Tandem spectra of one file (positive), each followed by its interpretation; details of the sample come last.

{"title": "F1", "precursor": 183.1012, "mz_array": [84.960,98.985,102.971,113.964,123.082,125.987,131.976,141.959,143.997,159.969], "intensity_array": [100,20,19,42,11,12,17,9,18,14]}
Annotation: Best ion formula, uncertain: C10H15O3+. The call may need more than this one scan. Some main peaks are unassigned, so the spectrum may be mixed. RT 4.1 min.

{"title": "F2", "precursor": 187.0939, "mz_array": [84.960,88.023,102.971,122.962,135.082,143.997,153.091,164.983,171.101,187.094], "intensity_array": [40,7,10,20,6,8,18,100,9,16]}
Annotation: No formula scored well. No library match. RT 4.1 min.

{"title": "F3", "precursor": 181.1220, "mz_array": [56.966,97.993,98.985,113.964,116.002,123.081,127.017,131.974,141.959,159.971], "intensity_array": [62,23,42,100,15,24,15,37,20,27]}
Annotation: Ion C11H17O2+, likely [M+H]+ of C11H16O2; structure open. Some main peaks are unassigned, so the spectrum may be mixed. RT 4.3 min.

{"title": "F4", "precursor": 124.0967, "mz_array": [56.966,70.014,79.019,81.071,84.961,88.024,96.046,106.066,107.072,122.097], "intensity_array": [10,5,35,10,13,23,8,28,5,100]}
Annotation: No formula scored well. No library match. RT 4.3 min.

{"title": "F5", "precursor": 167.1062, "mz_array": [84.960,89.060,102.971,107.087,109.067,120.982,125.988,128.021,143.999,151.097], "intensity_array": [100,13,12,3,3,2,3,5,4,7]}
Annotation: Best ion formula, uncertain: C10H15O2+. Possibly formed in the source. Some main peaks are unassigned, so the spectrum may be mixed. RT 4.3 min.

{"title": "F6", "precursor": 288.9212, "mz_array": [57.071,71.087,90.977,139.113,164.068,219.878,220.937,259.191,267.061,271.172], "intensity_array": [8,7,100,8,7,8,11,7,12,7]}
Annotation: Reads as inorganic or metal-containing ion. Estimated probability 0.80. RT 4.4 min.

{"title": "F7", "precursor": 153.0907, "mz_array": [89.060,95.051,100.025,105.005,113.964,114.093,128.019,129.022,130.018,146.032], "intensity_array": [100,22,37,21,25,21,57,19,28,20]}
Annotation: Ion C9H13O2+, likely [M+H]+ of C9H12O2; structure open. Some main peaks are unassigned, so the spectrum may be mixed. RT 4.6 min.

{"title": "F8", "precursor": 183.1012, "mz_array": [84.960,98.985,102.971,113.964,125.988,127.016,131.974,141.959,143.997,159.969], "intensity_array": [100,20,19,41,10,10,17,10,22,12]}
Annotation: Best ion formula, uncertain: C10H15O3+. The call may need more than this one scan. Some main peaks are unassigned, so the spectrum may be mixed. RT 4.6 min.

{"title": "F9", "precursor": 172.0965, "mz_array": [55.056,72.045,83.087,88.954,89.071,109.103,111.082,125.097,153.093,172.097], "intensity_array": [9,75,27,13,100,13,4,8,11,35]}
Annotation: Best ion formula, uncertain: C8H14NO3+. RT 4.6 min.

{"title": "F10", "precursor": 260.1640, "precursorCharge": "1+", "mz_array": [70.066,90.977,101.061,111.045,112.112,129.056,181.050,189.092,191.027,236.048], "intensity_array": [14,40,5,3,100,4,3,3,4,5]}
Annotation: Small ions: 112.112 C7H14N+, 70.066 C4H8N+. No formula scored well. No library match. RT 4.7 min.

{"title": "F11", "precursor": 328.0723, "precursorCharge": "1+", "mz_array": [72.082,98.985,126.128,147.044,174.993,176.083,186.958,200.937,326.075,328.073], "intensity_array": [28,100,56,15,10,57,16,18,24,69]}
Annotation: Small ions: 126.128 C8H16N+, 72.082 C4H10N+. No formula scored well. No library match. RT 4.7 min.

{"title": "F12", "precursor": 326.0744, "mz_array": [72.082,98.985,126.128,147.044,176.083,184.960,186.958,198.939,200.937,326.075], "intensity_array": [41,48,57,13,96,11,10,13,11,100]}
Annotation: Best ion formula, uncertain: C15H21BrNO2+. Estimated probability 0.65. RT 4.7 min.
Annotated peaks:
m/z 326.075 C15H21BrNO2+ (precursor)
m/z 198.939 C7H4BrO2+
m/z 184.960 C7H6BrO+
m/z 147.044 C9H7O2+
m/z 126.128 C8H16N+
m/z 72.082 C4H10N+
Structure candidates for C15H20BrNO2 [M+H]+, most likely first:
0.08 CCCC(C(=O)c1ccc(Br)c(O)c1)N1CCCC1 (in silico)
0.04 CCCC(C(=O)c1ccc(Br)cc1O)N1CCCC1 (in silico)
0.88 not listed

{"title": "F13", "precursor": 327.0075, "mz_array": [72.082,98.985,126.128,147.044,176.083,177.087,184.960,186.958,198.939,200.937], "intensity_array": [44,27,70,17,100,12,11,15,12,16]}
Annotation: Small ions: 126.128 C8H16N+, 72.082 C4H10N+. No formula scored well. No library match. RT 4.7 min.

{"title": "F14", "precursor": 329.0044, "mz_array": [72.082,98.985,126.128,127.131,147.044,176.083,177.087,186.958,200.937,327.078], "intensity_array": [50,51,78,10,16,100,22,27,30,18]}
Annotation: Small ions: 126.128 C8H16N+, 72.082 C4H10N+. No formula scored well. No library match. RT 4.7 min.

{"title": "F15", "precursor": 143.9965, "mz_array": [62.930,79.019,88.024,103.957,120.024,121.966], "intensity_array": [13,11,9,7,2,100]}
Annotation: Reads as inorganic or metal-containing ion. Estimated probability 0.80. RT 4.7 min.

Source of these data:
Study organism: Law enforcement seizures, Powder
Material: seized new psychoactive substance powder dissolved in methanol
Extract: methanol
Data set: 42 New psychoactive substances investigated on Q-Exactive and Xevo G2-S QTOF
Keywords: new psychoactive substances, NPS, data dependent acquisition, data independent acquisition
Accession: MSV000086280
